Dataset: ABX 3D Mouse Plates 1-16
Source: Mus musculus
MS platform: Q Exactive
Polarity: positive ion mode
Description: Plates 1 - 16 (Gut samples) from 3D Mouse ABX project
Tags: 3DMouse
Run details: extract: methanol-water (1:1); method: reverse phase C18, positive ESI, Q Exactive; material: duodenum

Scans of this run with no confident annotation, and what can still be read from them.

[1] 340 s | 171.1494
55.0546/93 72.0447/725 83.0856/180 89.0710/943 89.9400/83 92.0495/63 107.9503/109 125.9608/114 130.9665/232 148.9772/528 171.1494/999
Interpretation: [M+H]+ of C9H18N2O; a weak lead is 3-Cyclohexyl-1,1-dimethylurea, CN(C)C(=O)NC1CCCCC1 or something close to it. (p = 0.65).
Possible structures for C9H18N2O [M+H]+ (probability): 3-Cyclohexyl-1,1-dimethylurea, CN(C)C(=O)NC1CCCCC1 35%; something else 65%
Peak assignments: 171.1494: C9H19N2O+ (precursor); 92.0495: C6H6N+; 89.0710: C3H9N2O+; 83.0856: C6H11+; 72.0447: C3H6NO+; 55.0546: C4H7+

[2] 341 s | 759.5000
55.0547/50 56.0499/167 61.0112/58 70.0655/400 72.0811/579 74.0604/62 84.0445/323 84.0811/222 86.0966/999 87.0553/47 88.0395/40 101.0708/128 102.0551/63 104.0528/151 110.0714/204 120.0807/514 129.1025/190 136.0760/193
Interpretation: Formula candidates: C39H71N2O12+ (85% of fragment height). Small ions: 136.0760 C8H10NO+, 120.0807 C8H10N+, 110.0714 C5H8N3+, 102.0551 C4H8NO2+, 101.0708 C4H9N2O+, 86.0966 C5H12N+, 84.0811 C5H10N+, 84.0445 C4H6NO+, 74.0604 C3H8NO+, 72.0811 C4H10N+, 70.0655 C4H8N+, 56.0499 C3H6N+. Commonly read as 136.0760 (tyrosine immonium), 120.0807 (phenylalanine immonium), 110.0714 (histidine immonium), though other structures fit.

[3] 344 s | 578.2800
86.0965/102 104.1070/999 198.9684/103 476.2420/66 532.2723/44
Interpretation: Small ions: 104.1070 C5H14NO+, 86.0965 C5H12N+. Commonly read as 104.1070 (choline), though other structures fit.

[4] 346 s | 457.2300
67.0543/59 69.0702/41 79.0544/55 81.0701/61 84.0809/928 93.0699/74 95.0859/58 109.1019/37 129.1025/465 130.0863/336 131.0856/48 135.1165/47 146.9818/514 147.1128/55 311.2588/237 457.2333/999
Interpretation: Small ions: 147.1128 C6H15N2O2+, 135.1165 C10H15+, 131.0856 C10H11+, 130.0863 C6H12NO2+, 95.0859 C7H11+, 93.0699 C7H9+, 84.0809 C5H10N+, 81.0701 C6H9+, 79.0544 C6H7+, 67.0543 C5H7+. Commonly read as 84.0809 (lysine or pipecolate immonium), though other structures fit.

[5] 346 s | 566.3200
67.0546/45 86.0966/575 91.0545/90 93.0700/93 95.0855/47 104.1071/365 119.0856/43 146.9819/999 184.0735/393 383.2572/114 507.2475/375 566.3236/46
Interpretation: Likely formula C28H50NO7P ([M+Na]+, ion C28H50NNaO7P+). Class: Glycerophospholipids. (p = 0.95).
Peak assignments: 566.3236: C28H50NNaO7P+ (precursor); 507.2475: C25H41NaO7P+; 146.9819: C2H5NaO4P+; 119.0856: C9H11+; 104.1071: C5H14NO+; 95.0855: C7H11+; 93.0700: C7H9+; 91.0545: C7H7+; 86.0966: C5H12N+; 67.0546: C5H7+

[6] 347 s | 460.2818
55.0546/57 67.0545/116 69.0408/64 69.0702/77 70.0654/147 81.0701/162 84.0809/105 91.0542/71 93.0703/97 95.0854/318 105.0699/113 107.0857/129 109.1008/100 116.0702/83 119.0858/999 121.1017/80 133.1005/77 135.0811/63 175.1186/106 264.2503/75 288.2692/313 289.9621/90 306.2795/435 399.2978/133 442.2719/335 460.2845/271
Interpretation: Likely the lipid LPE O-18:4 (C23H42NO6P, [M+H]+). (p = 0.79).
Peak assignments: 460.2845: C23H43NO6P+ (precursor); 442.2719: C23H41NO5P+; 306.2795: C20H36NO+; 288.2692: C20H34N+; 135.0811: C9H11O+; 133.1005: C10H13+; 121.1017: C9H13+; 119.0858: C9H11+; 116.0702: C5H10NO2+; 109.1008: C8H13+; 107.0857: C8H11+; 105.0699: C8H9+; 95.0854: C7H11+; 93.0703: C7H9+; 91.0542: C7H7+; 84.0809: C5H10N+; 81.0701: C6H9+; 70.0654: C4H8N+; 69.0702: C5H9+; 67.0545: C5H7+; 55.0546: C4H7+

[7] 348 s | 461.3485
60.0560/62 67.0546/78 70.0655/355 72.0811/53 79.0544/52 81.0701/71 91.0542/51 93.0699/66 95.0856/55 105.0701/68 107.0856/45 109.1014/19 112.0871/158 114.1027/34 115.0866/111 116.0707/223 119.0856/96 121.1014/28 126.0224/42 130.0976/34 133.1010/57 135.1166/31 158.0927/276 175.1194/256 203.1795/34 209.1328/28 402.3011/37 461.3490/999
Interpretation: Likely the lipid FA 20:4 amide of arginine (C26H44N4O3, [M+H]+). (p = 0.79).
Peak assignments: 461.3490: C26H45N4O3+ (precursor); 402.3011: C25H40NO3+; 209.1328: C16H17+; 203.1795: C15H23+; 175.1194: C6H15N4O2+; 158.0927: C6H12N3O2+; 135.1166: C10H15+; 133.1010: C10H13+; 130.0976: C5H12N3O+; 121.1014: C9H13+; 119.0856: C9H11+; 116.0707: C5H10NO2+; 115.0866: C5H11N2O+; 114.1027: C5H12N3+; 112.0871: C5H10N3+; 109.1014: C8H13+; 107.0856: C8H11+; 105.0701: C8H9+; 95.0856: C7H11+; 93.0699: C7H9+; 91.0542: C7H7+; 81.0701: C6H9+; 79.0544: C6H7+; 72.0811: C4H10N+; 70.0655: C4H8N+; 67.0546: C5H7+

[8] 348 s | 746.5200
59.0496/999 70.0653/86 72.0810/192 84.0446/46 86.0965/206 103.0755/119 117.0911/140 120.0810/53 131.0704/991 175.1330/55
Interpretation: Formula candidates: C43H72NO9+ (84% of fragment height). If right, neutral C43H71NO9, [M+H]+. If C43H72NO9+: assigned ions: 175.1330 C9H19O3+, 131.0704 C6H11O3+, 120.0810 C8H10N+, 117.0911 C6H13O2+, 103.0755 C5H11O2+, 86.0965 C5H12N+, 84.0446 C4H6NO+, 72.0810 C4H10N+, 70.0653 C4H8N+, 59.0496 C3H7O+.

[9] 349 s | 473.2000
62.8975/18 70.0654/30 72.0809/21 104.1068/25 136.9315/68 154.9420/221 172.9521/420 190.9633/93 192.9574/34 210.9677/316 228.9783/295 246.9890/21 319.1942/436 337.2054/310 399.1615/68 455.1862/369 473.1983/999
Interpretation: Small ions: 104.1068 C5H14NO+, 70.0654 C4H8N+.

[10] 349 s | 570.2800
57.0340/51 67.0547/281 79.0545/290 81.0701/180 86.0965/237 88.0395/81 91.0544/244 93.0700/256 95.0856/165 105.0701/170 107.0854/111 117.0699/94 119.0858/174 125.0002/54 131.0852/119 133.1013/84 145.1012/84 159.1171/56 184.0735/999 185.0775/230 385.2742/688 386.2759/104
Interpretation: Tentatively the lipid LPS 22:6 (C28H44NO9P, [M+H]+). A better scan would help confirm this. (p = 0.61).
Peak assignments: 385.2742: C25H37O3+; 184.0735: C5H15NO4P+; 159.1171: C12H15+; 145.1012: C11H13+; 133.1013: C10H13+; 131.0852: C10H11+; 125.0002: C2H6O4P+; 119.0858: C9H11+; 117.0699: C9H9+; 107.0854: C8H11+; 105.0701: C8H9+; 95.0856: C7H11+; 93.0700: C7H9+; 91.0544: C7H7+; 88.0395: C3H6NO2+; 86.0965: C5H12N+; 81.0701: C6H9+; 79.0545: C6H7+; 67.0547: C5H7+; 57.0340: C3H5O+

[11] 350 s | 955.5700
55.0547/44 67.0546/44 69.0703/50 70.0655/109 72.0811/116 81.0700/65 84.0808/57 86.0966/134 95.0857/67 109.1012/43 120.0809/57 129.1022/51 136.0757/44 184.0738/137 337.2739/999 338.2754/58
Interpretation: Small ions: 120.0809 C8H10N+, 95.0857 C7H11+, 86.0966 C5H12N+, 84.0808 C5H10N+, 81.0700 C6H9+, 72.0811 C4H10N+, 70.0655 C4H8N+, 69.0703 C5H9+.

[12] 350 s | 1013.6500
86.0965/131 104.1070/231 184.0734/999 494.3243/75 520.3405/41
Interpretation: Tentatively the lipid LPC 16:0 (C24H50NO7P, [2M+Na]+). Another ion of the same compound would help confirm this. (p = 0.58).
Peak assignments: 104.1070: C5H14NO+; 86.0965: C5H12N+

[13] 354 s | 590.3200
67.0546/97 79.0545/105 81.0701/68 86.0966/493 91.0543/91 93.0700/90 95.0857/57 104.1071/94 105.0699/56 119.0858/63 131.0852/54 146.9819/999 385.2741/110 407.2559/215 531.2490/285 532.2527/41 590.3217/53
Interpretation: Tentatively the lipid LPC 22:6 (C30H50NO7P, [M+Na]+). (p = 0.60).
Peak assignments: 590.3217: C30H50NNaO7P+ (precursor); 531.2490: C27H41NaO7P+; 385.2741: C25H37O3+; 146.9819: C2H5NaO4P+; 131.0852: C10H11+; 119.0858: C9H11+; 105.0699: C8H9+; 104.1071: C5H14NO+; 95.0857: C7H11+; 93.0700: C7H9+; 91.0543: C7H7+; 86.0966: C5H12N+; 81.0701: C6H9+; 79.0545: C6H7+; 67.0546: C5H7+

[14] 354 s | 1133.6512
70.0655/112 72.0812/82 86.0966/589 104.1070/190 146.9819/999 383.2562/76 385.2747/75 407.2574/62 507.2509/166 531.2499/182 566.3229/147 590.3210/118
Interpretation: Small ions: 104.1070 C5H14NO+, 86.0966 C5H12N+, 72.0812 C4H10N+, 70.0655 C4H8N+. Commonly read as 104.1070 (choline), though other structures fit.

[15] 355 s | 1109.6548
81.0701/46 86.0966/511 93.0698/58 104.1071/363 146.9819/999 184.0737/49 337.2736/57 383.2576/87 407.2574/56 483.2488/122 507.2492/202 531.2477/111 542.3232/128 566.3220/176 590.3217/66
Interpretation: Ion formula probably C56H100N2NaO14P2+. Class: Glycerophospholipids. (p = 0.85).
Peak assignments: 146.9819: C2H5NaO4P+; 104.1071: C5H14NO+; 93.0698: C7H9+; 86.0966: C5H12N+; 81.0701: C6H9+

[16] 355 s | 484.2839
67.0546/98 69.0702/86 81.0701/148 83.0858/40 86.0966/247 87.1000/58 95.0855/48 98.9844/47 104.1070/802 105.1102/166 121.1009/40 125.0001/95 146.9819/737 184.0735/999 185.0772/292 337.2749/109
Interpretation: Small ions: 104.1070 C5H14NO+, 86.0966 C5H12N+, 81.0701 C6H9+, 69.0702 C5H9+, 67.0546 C5H7+. Commonly read as 104.1070 (choline), though other structures fit.

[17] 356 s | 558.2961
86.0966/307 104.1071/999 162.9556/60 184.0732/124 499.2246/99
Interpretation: Tentatively the lipid LPC 18:2 (C26H50NO7P, [M+K]+). (p = 0.57).
Peak assignments: 162.9556: C2H5KO4P+; 104.1071: C5H14NO+; 86.0966: C5H12N+

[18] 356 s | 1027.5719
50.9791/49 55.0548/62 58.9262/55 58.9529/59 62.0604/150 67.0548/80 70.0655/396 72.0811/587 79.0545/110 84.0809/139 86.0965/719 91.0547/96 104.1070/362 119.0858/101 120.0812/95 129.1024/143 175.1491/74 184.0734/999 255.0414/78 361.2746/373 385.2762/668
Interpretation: Small ions: 120.0812 C8H10N+, 119.0858 C9H11+, 104.1070 C5H14NO+, 91.0547 C7H7+, 86.0965 C5H12N+, 84.0809 C5H10N+, 79.0545 C6H7+, 72.0811 C4H10N+, 70.0655 C4H8N+, 67.0548 C5H7+, 62.0604 C2H8NO+, 55.0548 C4H7+. Commonly read as 104.1070 (choline), 70.0655 (proline immonium), though other structures fit.

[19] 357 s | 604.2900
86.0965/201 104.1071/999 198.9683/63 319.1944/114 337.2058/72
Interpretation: Formula candidates: C27H46N3O10S+ (82% of fragment height). Small ions: 104.1071 C5H14NO+, 86.0965 C5H12N+. Commonly read as 104.1071 (choline), 86.0965 (leucine or isoleucine immonium), though other structures fit.
